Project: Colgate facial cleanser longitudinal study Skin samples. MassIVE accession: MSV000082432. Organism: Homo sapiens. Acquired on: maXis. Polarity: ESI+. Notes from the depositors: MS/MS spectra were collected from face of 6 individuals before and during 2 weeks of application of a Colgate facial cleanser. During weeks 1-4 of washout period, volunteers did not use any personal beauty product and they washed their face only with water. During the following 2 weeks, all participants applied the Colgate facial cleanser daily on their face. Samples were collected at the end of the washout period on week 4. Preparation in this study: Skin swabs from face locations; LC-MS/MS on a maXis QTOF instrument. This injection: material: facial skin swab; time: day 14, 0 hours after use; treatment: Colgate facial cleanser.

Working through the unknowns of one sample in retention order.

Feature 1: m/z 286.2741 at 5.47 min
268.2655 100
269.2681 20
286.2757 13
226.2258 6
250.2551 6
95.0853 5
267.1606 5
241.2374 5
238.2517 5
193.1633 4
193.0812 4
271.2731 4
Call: The ion is C17H36NO2+. This scan alone may not settle the call.

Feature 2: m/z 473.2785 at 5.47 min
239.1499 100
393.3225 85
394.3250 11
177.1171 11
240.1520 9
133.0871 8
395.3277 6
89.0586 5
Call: C21H45O9S+; most likely C21H44O9S as [M+H]+. No structure assigned. This scan alone may not settle the call.
Possible structures for C21H44O9S [M+H]+ (probability): CCCCCCCCCCCOCCOCCOCCOCCOCCOS(=O)(=O)O (in silico), p=14% | not listed, p=86%
Peak assignments: 89.0586: C4H9O2+ | 239.1499: C10H23O6+ | 393.3225: C21H45O6+

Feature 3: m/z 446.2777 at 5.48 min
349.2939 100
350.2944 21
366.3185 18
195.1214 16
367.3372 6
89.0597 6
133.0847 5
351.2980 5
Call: [M+NH4]+ of C19H40O8S; a weak lead is CCCCCCCCCCCOCCOCCOCCOCCOS(=O)(=O)O or something close to it.
Possible structures for C19H40O8S [M+NH4]+ (probability): CCCCCCCCCCCOCCOCCOCCOCCOS(=O)(=O)O, p=61% | not listed, p=39%
Peak assignments: 89.0597: C4H9O2+ | 133.0847: C6H13O3+ | 349.2939: C19H41O5+

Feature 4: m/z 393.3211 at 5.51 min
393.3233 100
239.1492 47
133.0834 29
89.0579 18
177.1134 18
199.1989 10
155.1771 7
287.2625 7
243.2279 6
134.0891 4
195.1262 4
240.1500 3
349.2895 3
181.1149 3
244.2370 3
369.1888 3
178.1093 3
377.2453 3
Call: The ion is C21H45O6+. This scan alone may not settle the call.

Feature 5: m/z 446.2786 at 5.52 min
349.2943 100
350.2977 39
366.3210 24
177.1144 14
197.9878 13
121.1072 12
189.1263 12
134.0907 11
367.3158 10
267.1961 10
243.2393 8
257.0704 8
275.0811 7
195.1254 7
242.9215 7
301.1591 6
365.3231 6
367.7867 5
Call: [M+NH4]+ of C19H40O8S; a weak lead is CCCCCCCCCCCOCCOCCOCCOCCOS(=O)(=O)O or something close to it. Likely class: Organic sulfuric acids and derivatives.
Possible structures for C19H40O8S [M+NH4]+ (probability): CCCCCCCCCCCOCCOCCOCCOCCOS(=O)(=O)O, p=56% | not listed, p=44%
Peak assignments: 189.1263: C13H17O+ | 267.1961: C16H27O3+ | 275.0811: C8H19O8S+ | 349.2943: C19H41O5+

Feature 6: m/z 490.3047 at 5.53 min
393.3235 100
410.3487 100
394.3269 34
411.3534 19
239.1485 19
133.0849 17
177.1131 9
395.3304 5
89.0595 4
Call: C21H48NO9S+; most likely C21H44O9S as [M+NH4]+. No structure assigned.

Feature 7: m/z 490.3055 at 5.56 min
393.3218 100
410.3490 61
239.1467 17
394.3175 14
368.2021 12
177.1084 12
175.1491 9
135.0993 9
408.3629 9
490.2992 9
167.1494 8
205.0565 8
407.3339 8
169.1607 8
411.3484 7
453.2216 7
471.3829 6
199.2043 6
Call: C21H48NO9S+; most likely C21H44O9S as [M+NH4]+. No structure assigned. Likely class: Organic sulfuric acids and derivatives. This scan alone may not settle the call.
Possible structures for C21H44O9S [M+NH4]+ (probability): CCCCCCCCCCCOCCOCCOCCOCCOCCOS(=O)(=O)O (in silico), p=14% | not listed, p=86%
Peak assignments: 175.1491: C13H19+ | 199.2043: C13H27O+ | 393.3218: C21H45O6+ | 394.3175: C20H44NO6+ | 490.2992: precursor

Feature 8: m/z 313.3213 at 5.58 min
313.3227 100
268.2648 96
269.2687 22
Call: [M+H]+ of C19H40N2O; probably N-[3-(dimethylamino)propyl]tetradecanamide, CCCCCCCCCCCCCC(=O)NCCCN(C)C or a near isomer. Likely class: Fatty Acyls.
Possible structures for C19H40N2O [M+H]+ (probability): N-[3-(dimethylamino)propyl]tetradecanamide, CCCCCCCCCCCCCC(=O)NCCCN(C)C, p=80% | not listed, p=20%
Peak assignments: 268.2648: C17H34NO+ | 313.3227: precursor
